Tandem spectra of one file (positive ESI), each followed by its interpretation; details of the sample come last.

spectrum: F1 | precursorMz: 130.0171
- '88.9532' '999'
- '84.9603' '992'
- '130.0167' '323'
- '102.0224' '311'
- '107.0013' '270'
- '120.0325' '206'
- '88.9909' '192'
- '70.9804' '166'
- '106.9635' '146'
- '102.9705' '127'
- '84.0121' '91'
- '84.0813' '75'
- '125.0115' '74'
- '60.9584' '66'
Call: Reads as inorganic or metal-containing ion. (p = 0.80). tR 0.7 min.

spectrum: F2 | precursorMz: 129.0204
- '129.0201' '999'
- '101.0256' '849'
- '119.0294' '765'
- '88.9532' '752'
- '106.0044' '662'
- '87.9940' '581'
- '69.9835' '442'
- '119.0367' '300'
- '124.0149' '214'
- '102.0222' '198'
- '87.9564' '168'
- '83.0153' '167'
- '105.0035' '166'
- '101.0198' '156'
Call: Precursor loses CO to 101.0256, CH2O2 to 83.0153. No confident formula. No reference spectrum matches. tR 0.7 min.

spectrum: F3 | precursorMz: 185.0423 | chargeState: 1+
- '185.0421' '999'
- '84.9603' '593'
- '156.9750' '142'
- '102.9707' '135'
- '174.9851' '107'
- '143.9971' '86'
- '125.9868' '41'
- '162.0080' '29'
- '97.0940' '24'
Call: Ion formula probably C6H10NaO5+. This ion alone may not settle the call. tR 0.7 min.

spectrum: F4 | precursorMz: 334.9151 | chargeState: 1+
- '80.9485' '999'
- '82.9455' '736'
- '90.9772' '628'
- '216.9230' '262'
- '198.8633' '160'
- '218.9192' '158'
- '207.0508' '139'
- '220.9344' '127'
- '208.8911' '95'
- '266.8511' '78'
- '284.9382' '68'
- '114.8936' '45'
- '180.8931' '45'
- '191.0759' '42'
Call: Reads as inorganic or metal-containing ion. (p = 0.80). tR 0.8 min.

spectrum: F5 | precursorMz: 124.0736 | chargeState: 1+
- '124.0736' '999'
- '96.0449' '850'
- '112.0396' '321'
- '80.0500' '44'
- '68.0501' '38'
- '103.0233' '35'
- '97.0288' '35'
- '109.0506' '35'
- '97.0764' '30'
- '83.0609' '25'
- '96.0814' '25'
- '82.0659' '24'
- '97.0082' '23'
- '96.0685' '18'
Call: Small ions: 80.0500 C5H6N+. No confident formula. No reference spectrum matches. tR 1.2 min.

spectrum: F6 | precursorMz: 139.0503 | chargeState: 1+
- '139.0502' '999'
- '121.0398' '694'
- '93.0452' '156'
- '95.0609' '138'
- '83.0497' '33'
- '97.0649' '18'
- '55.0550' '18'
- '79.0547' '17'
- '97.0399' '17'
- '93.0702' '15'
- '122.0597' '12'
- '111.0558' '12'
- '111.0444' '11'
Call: Likely Urocanic acid, O=C(O)C=Cc1cnc[nH]1 (C6H6N2O2, [M+H]+). (p = 0.80). tR 1.2 min.
Structure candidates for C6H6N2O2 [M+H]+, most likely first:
  Urocanic acid, O=C(O)C=Cc1cnc[nH]1: 0.80
  other: 0.20
Assigned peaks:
  m/z 83.0497 C5H7O+ (loss of CN2O)
  m/z 93.0452 C5H5N2+ (loss of CH2O2)
  m/z 95.0609 C5H7N2+ (loss of CO2)
  m/z 121.0398 C6H5N2O+ (loss of H2O)
  m/z 139.0502 C6H7N2O2+ precursor

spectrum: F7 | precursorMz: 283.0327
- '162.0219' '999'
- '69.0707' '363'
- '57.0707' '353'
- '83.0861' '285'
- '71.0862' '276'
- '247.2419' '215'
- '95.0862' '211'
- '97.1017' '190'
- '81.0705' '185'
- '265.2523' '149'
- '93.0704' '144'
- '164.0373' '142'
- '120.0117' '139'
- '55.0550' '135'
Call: Composition C9H12KN2O6+; not identified further. This ion alone may not settle the call. tR 1.2 min.

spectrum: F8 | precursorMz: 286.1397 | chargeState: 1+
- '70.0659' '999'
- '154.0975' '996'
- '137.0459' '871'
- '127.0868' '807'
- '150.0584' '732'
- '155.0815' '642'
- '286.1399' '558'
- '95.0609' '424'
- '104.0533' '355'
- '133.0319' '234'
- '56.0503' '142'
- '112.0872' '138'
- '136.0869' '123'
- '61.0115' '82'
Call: [M+H]+ of C12H19N3O5; probably Glycyl-prolyl-hydroxyproline, NCC(=O)N1CCCC1C(=O)N1CC(O)CC1C(=O)O or a near isomer. (p = 0.72). tR 1.3 min.
Structure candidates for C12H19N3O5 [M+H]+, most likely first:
  Glycyl-prolyl-hydroxyproline, NCC(=O)N1CCCC1C(=O)N1CC(O)CC1C(=O)O: 0.72
  other: 0.28
Assigned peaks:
  m/z 56.0503 C3H6N+
  m/z 70.0659 C4H8N+
  m/z 95.0609 C5H7N2+ (loss of C7H13NO5)
  m/z 112.0872 C5H10N3+ (loss of C7H10O5)
  m/z 127.0868 C6H11N2O+ (loss of C6H9NO4)
  m/z 136.0869 C7H10N3+ (loss of C5H10O5)
  m/z 137.0459 C4H9O5+ (loss of C8H11N3)
  m/z 154.0975 C7H12N3O+ (loss of C5H8O4)
  m/z 155.0815 C7H11N2O2+ (loss of C5H9NO3)
  m/z 286.1399 C12H20N3O5+ precursor

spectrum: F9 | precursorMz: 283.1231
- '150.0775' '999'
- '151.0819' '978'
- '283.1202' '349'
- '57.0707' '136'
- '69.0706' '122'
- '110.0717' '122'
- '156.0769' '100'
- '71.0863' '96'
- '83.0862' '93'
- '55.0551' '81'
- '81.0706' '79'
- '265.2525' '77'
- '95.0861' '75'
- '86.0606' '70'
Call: Precursor loses C5H8O4 to 151.0819. Small ions: 156.0769 C6H10N3O2+, 110.0717 C5H8N3+, 95.0861 C7H11+, 86.0606 C4H8NO+, 83.0862 C6H11+, 81.0706 C6H9+, 71.0863 C5H11+, 69.0706 C5H9+. No confident formula. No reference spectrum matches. tR 1.3 min.

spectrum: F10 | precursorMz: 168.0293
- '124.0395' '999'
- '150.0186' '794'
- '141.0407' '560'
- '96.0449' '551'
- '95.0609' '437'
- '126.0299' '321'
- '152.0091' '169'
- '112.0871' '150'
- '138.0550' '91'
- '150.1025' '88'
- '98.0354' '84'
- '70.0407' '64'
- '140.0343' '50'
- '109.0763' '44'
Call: Precursor loses H2O to 150.0186, CO2 to 124.0395. Small ions: 124.0395 C6H6NO2+, 98.0354 C3H4N3O+, 96.0449 C5H6NO+. No confident formula. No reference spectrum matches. tR 1.3 min.

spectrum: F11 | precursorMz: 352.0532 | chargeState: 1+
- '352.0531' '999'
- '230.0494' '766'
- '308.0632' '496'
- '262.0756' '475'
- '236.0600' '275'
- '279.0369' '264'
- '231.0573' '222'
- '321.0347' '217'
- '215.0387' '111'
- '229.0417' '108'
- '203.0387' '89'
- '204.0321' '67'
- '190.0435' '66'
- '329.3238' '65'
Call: No confident formula. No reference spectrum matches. tR 1.5 min.

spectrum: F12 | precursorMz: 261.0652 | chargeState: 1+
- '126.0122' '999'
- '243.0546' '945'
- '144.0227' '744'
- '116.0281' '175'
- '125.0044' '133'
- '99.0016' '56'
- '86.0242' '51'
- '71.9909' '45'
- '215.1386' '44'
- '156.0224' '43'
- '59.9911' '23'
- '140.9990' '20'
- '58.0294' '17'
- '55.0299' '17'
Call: Ion C8H13N4O4S+, likely [M+H]+ of C8H12N4O4S; structure open. (p = 0.77). tR 1.7 min.
Structure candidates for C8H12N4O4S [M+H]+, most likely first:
  CON=C(C(=O)NCC(O)O)c1csc(N)n1: 0.21
  other: 0.79
Assigned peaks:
  m/z 71.9909 C2H2NS+ (loss of C6H11N3O4)
  m/z 86.0242 C3H4NO2+ (loss of C5H9N3O2S)
  m/z 99.0016 C3H3N2S+ (loss of C5H10N2O4)
  m/z 116.0281 C3H6N3S+ (loss of C5H7NO4)
  m/z 125.0044 C4H3N3S+•
  m/z 126.0122 C4H4N3S+ (loss of C4H9NO4)
  m/z 144.0227 C4H6N3OS+ (loss of C4H7NO3)
  m/z 156.0224 C5H6N3OS+ (loss of C3H7NO3)
  m/z 243.0546 C8H11N4O3S+ (loss of H2O)

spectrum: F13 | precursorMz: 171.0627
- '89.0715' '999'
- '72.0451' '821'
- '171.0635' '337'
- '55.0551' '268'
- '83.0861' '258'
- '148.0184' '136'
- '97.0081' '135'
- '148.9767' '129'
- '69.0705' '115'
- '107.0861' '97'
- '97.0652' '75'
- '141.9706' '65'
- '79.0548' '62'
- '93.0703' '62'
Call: Ion C6H12NaO4+, likely [M+Na]+ of C6H12O4; structure open. tR 2.0 min.

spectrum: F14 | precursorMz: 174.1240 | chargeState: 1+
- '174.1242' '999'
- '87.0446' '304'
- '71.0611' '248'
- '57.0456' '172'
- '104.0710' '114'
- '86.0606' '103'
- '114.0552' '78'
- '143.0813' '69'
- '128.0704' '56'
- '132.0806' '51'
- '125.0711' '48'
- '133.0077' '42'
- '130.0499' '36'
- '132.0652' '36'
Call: Ion C7H16N3O2+, likely [M+H]+ of C7H15N3O2; structure open. (p = 0.90). tR 2.2 min.
Structure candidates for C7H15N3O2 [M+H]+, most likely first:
  CN=C(NC)NCCCC(=O)O (in silico): 0.23
  other: 0.77
Assigned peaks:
  m/z 57.0456 C2H5N2+ (loss of C5H11NO2)
  m/z 71.0611 C3H7N2+ (loss of C4H9NO2)
  m/z 86.0606 C4H8NO+ (loss of C3H8N2O)
  m/z 87.0446 C4H7O2+ (loss of C3H9N3)
  m/z 104.0710 C4H10NO2+ (loss of C3H6N2)
  m/z 114.0552 C5H8NO2+ (loss of C2H8N2)
  m/z 125.0711 C6H9N2O+ (loss of CH7NO)
  m/z 128.0704 C6H10NO2+ (loss of CH6N2)
  m/z 143.0813 C6H11N2O2+ (loss of CH5N)
  m/z 174.1242 C7H16N3O2+ precursor

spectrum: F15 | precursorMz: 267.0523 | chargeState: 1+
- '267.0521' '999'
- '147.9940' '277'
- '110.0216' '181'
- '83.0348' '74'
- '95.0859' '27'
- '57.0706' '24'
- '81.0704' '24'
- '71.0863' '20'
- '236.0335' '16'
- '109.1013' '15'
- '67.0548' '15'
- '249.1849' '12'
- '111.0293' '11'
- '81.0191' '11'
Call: Tentatively CON=C(C(=O)NCCO)c1csc(N)n1 (C8H12N4O3S, [M+Na]+). This ion alone may not settle the call. (p = 0.51). tR 2.5 min.
Assigned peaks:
  m/z 57.0706 C4H9+
  m/z 67.0548 C5H7+ (loss of C3H5N4NaO3S)
  m/z 71.0863 C5H11+ (loss of C3HN4NaO3S)
  m/z 81.0704 C6H9+ (loss of C2H3N4NaO3S)
  m/z 110.0216 C3H5NNaO2+ (loss of C5H7N3OS)
  m/z 147.9940 C4H3N3NaS+ (loss of C4H9NO3)
  m/z 267.0521 C8H12N4NaO3S+ precursor

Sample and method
Organism: Homo sapiens
Study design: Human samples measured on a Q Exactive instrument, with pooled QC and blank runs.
This injection: method: Q Exactive
Dataset: data grenoble-08-06-2020-blabla
Keywords: chu
